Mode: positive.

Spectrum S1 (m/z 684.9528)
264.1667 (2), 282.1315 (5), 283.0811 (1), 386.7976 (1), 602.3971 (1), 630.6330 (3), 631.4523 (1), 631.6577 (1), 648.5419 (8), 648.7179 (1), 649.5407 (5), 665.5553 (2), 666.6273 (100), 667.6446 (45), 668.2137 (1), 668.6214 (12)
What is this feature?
Reads as inorganic or metal-containing ion. It comes off at 11.9 min.

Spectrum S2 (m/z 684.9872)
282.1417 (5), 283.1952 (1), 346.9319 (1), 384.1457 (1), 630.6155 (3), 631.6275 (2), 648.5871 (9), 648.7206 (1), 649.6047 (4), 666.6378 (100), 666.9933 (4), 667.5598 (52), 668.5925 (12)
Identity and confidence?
Reads as inorganic or metal-containing ion. It comes off at 12.6 min.

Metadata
Sample origin: Fungi
Mass spectrometer: amaZon X
Preparation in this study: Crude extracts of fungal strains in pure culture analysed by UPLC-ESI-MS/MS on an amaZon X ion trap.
Sample metadata: setting: root endosphere isolate; material: crude extract of pure fungal culture; method: UPLC-ESI-MS/MS, amaZon X
Study: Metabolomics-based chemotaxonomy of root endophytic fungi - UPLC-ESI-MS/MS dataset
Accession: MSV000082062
